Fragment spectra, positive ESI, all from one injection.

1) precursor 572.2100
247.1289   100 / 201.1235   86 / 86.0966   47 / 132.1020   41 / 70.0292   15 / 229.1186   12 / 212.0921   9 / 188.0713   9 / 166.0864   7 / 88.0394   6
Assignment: Low-mass fragments fit 88.0394 C3H6NO2+, 86.0966 C5H12N+, 70.0292 C3H4NO+. Commonly read as 86.0966 (leucine or isoleucine immonium), though other structures fit. It comes off at 1.0 min.

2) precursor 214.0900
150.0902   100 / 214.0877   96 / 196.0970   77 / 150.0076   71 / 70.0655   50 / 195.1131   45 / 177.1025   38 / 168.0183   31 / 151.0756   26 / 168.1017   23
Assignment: Low-mass fragments fit 70.0655 C4H8N+. Commonly read as 70.0655 (proline immonium), though other structures fit. It comes off at 1.0 min.

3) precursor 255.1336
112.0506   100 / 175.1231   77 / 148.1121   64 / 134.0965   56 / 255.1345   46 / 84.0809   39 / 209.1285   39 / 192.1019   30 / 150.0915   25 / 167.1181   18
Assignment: C12H19N2O4+; most likely C12H18N2O4 as [M+H]+. No structure assigned. Likely class: Carboxylic acids and derivatives. Confidence 0.93. It comes off at 1.0 min.
Ranked candidates for C12H18N2O4 [M+H]+: pyrraline, NC(CCCCn1c(C=O)ccc1CO)C(=O)O (24%) | other (76%)
Annotated peaks: 84.0809 C5H10N+ | 134.0965 C9H12N+ | 148.1121 C10H14N+ | 150.0915 C9H12NO+ | 167.1181 C9H15N2O+ loss of C3H4O3 | 175.1231 C11H15N2+ loss of CH4O4 | 192.1019 C11H14NO2+ loss of CH5NO2 | 209.1285 C11H17N2O2+ loss of CH2O2 | 255.1345 precursor

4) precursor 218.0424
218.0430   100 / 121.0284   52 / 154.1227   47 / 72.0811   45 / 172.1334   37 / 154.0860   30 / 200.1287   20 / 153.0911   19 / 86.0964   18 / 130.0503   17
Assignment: Ion formula C9H9NNaO4+; adduct and structure open. Another ion of the same compound would help confirm this. It comes off at 1.1 min.

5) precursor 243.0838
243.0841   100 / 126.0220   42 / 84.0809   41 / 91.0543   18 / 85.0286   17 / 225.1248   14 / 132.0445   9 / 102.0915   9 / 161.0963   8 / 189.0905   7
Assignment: Low-mass fragments fit 91.0543 C7H7+, 85.0286 C4H5O2+, 84.0809 C5H10N+. Commonly read as 91.0543 (benzyl or tropylium), 84.0809 (lysine or pipecolate immonium), though other structures fit. It comes off at 1.1 min.

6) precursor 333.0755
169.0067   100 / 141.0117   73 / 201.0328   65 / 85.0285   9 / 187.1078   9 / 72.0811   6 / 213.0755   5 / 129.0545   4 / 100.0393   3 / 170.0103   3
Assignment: Likely COC(=O)Cc1cn(C2OC(CO)C(O)C2O)c(=S)[nH]c1=O (C12H16N2O7S, [M+H]+). Confidence 0.74. It comes off at 1.1 min.
Ranked candidates: COC(=O)Cc1cn(C2OC(CO)C(O)C2O)c(=S)[nH]c1=O as [M+H]+ (74%) | COC(=O)CSc1[nH]c(=O)cc[n+]1C1OC(CO)C(O)C1O as [M+H]+ (4%) | other (22%)
Annotated peaks: 72.0811 C4H10N+ | 85.0285 C4H5O2+ | 129.0545 C6H9O3+ | 141.0117 C5H5N2OS+ | 169.0067 C6H5N2O2S+ | 187.1078 C8H15N2O3+ | 201.0328 C7H9N2O3S+ from *n1cc(CC(=O)OC)c(=O)[nH]c1=S | 213.0755 C10H13O5+

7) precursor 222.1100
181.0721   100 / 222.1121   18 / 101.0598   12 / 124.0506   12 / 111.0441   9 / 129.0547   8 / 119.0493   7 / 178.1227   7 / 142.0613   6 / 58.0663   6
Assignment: C10H17NNaO3+; most likely C10H17NO3 as [M+Na]+. No structure assigned. Another ion of the same compound would help confirm this. Confidence 0.73. It comes off at 1.1 min.
Annotated peaks: 101.0598 C5H9O2+ | 111.0441 C6H7O2+ | 119.0493 C8H7O+ | 129.0547 C6H9O3+ loss of C4H8NNa | 222.1121 precursor

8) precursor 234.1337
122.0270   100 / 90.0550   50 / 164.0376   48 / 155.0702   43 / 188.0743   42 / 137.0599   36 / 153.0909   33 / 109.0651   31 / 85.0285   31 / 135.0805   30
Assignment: Ion formula C10H20NO5+; adduct and structure open. This scan alone may not settle the call. Confidence 0.92. It comes off at 1.1 min.
Annotated peaks: 85.0285 C4H5O2+ | 109.0651 C7H9O+ | 135.0805 C9H11O+ loss of CH9NO4 | 137.0599 C8H9O2+ loss of C2H11NO3 | 153.0909 C9H13O2+ loss of CH7NO3 | 155.0702 C8H11O3+ loss of C2H9NO2

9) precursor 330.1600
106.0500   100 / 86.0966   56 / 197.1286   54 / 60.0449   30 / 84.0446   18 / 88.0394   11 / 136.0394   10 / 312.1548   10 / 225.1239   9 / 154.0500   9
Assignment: Low-mass fragments fit 106.0500 C3H8NO3+, 88.0394 C3H6NO2+, 86.0966 C5H12N+, 84.0446 C4H6NO+, 60.0449 C2H6NO+. Commonly read as 86.0966 (leucine or isoleucine immonium), 84.0446 (glutamate or glutamine fragment), though other structures fit. It comes off at 1.1 min.

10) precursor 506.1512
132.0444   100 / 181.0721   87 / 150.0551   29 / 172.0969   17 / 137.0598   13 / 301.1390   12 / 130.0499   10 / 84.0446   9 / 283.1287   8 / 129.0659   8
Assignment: Best ion formula, uncertain: C21H24N5O10+. Confidence 0.61. It comes off at 1.1 min.
Ranked candidates for C21H23N5O10 [M+H]+: Cn1c(=O)c2c(ncn2CNc2ccccc2C(=O)OC2OC(C(=O)O)C(O)C(O)C2O)n(C)c1=O (in silico) (16%) | other (84%)
Annotated peaks: 84.0446 C4H6NO+ | 129.0659 C5H9N2O2+ | 130.0499 C5H8NO3+ | 132.0444 C8H6NO+ | 137.0598 C8H9O2+ | 150.0551 C8H8NO2+ | 172.0969 C8H14NO3+ | 181.0721 C7H9N4O2+ | 283.1287 C13H19N2O5+

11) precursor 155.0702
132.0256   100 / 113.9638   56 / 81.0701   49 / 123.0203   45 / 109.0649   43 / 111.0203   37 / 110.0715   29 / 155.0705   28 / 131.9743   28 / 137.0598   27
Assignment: Ion formula C8H11O3+; adduct and structure open. This scan alone may not settle the call. Much of the strong signal is not assigned to this ion. It comes off at 1.1 min.

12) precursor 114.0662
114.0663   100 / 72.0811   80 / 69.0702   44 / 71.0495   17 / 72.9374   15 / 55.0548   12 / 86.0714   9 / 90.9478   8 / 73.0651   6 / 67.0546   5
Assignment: Best ion formula, uncertain: C4H8N3O+. This scan alone may not settle the call. It comes off at 1.1 min.

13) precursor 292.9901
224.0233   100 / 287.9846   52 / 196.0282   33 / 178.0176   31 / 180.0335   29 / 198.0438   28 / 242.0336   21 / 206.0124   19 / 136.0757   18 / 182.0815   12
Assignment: Likely calcium adduct ion: CaC10H9N2O4S+. Confidence 0.65. It comes off at 1.2 min.

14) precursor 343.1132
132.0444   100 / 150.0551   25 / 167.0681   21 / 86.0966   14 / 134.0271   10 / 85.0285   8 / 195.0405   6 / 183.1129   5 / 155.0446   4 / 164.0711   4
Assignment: C14H19N2O8+; most likely C14H15NO8 as [M+NH4]+. No structure assigned. Likely class: Organooxygen compounds. Confidence 0.79. It comes off at 1.2 min.
Ranked candidates for C14H15NO8 [M+NH4]+: O=C1Nc2ccccc2C1OC1OC(C(=O)O)C(O)C(O)C1O (in silico) (15%) | other (85%)
Annotated peaks: 85.0285 C4H5O2+ | 86.0966 C5H12N+ | 132.0444 C8H6NO+ | 150.0551 C8H8NO2+ | 155.0446 C6H7N2O3+ | 164.0711 C9H10NO2+ | 183.1129 C9H15N2O2+ | 195.0405 C8H7N2O4+

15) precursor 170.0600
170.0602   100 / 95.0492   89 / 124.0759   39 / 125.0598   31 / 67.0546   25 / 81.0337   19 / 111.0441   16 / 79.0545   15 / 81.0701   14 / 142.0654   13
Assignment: Best ion formula, uncertain: C11H8NO+. It comes off at 1.3 min.

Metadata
Source: Homo sapiens
Instrument: Q Exactive
Sample metadata: clinical group: healthy; extract: methanol; method: C18 positive ESI, Q Exactive; material: urine
Title: Amerindians UrbanizationGradient
Tags: feces, urine, skin, urban
MassIVE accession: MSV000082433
